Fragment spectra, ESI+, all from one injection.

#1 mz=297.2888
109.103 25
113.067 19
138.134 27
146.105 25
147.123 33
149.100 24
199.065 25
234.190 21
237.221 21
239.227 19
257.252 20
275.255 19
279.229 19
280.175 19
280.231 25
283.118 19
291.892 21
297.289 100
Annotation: Tentative composition C18H37N2O+. This scan alone may not settle the call. Much of the strong signal is not assigned to this ion. tR 352 s.

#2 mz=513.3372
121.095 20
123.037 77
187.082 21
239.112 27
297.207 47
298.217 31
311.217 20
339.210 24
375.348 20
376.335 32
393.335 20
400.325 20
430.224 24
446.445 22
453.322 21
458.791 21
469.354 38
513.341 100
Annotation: Unknown. tR 501 s.

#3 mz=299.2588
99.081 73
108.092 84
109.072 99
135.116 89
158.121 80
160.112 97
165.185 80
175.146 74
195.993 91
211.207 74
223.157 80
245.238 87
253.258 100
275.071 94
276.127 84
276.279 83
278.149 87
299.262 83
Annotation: Tentative composition C18H35O3+. Much of the strong signal is not assigned to this ion. tR 346 s.

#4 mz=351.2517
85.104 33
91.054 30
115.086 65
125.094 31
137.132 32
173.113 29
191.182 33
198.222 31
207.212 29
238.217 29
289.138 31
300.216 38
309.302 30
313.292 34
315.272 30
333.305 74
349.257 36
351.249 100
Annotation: Ion formula C19H36NaO4+; adduct and structure open. This ion alone may not settle the call. Much of the strong signal is not assigned to this ion. tR 418 s.

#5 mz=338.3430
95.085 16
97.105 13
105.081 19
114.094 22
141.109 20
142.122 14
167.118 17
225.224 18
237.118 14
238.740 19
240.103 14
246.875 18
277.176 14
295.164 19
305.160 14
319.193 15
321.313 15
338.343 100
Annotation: Tentative composition C22H44NO+. tR 477 s.

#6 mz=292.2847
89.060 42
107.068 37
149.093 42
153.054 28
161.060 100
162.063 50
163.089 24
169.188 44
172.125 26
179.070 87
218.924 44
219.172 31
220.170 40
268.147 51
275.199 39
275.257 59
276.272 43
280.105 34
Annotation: Mass differences fit NH3 to 275.257. Small ions: 89.060 C4H9O2+. Possible markers: 89.060 (polyethylene glycol unit). tR 363 s.

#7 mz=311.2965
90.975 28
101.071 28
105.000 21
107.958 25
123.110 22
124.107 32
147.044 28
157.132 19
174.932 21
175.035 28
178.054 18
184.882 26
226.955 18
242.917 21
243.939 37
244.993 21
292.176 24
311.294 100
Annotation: Small ions: 101.071 C4H9N2O+. tR 580 s.

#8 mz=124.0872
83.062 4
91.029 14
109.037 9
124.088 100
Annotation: Tentative composition C6H10N3+. This scan alone may not settle the call. tR 348 s.

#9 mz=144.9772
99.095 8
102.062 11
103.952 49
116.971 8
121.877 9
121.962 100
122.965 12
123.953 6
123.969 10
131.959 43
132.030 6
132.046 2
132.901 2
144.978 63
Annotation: Likely inorganic or metal-containing ion. Estimated probability 0.80. tR 585 s.

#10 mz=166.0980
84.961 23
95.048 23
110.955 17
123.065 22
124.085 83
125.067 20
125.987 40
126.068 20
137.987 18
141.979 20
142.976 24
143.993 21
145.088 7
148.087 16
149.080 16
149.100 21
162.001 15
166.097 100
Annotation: Ion formula C8H12N3O+; adduct and structure open. This scan alone may not settle the call. Much of the strong signal is not assigned to this ion. tR 350 s.

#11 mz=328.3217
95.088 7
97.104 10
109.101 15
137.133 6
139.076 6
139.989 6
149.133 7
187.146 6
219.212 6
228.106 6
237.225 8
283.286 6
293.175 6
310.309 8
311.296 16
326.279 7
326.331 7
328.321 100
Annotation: Ion formula C20H42NO2+; adduct and structure open. tR 457 s.

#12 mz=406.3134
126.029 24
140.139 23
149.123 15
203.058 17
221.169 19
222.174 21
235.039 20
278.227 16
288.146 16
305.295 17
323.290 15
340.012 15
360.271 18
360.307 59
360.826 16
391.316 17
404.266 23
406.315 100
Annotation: Mass differences fit CH2O2 to 360.307, C2H6O to 360.271. tR 540 s.

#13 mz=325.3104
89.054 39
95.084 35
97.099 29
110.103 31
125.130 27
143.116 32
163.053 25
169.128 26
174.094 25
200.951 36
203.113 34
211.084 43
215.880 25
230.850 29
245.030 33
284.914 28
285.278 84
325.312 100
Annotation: Tentative composition C21H41O2+. Much of the strong signal is not assigned to this ion. tR 509 s.

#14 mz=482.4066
89.059 18
97.104 4
113.129 6
127.150 4
133.086 33
177.113 9
183.209 5
221.141 3
239.150 4 C10H23O6+
265.163 3
271.261 14
283.175 20 C12H27O7+
284.181 7
315.291 6
421.354 4
465.380 100 C25H53O7+ (NH3 lost)
466.382 39
482.408 66 C25H56NO7+ (precursor)
Annotation: Likely formula C25H52O7 ([M+NH4]+, ion C25H56NO7+). Class: Organooxygen compounds. Estimated probability 0.88. tR 431 s.
Ranked candidates for C25H52O7 [M+NH4]+: CCCCCCCCCCCCCOCCOCCOCCOCCOCCOCCO 0.33; CC(C)CCCCCCCCCCOCCOCCOCCOCCOCCOCCO 0.15; not listed 0.52

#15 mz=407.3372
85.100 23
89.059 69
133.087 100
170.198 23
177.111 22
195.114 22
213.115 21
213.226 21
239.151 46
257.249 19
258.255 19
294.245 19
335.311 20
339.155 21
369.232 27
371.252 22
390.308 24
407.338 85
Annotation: Tentatively Laureth-5, CCCCCCCCCCCCOCCOCCOCCOCCOCCO or a related isomer (C22H46O6, [M+H]+). tR 383 s.

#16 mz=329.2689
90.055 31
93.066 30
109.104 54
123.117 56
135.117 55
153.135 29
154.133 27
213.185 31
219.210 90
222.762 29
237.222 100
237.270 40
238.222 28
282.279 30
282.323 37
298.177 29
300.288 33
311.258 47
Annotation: Likely the lipid MG 16:1 (C19H36O4, [M+H]+). Much of the strong signal is not assigned to this ion. tR 418 s.

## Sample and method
Organism: Homo sapiens
Mass spectrometer: maXis
Preparation in this study: Skin swabs extracted; C18 reversed-phase LC-MS/MS, positive mode, maXis qTOF.
Method: C18 reversed-phase, positive mode, maXis
Material: skin swab
Dataset: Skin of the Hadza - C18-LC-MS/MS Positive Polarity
Keywords: food, honey, plants, environment
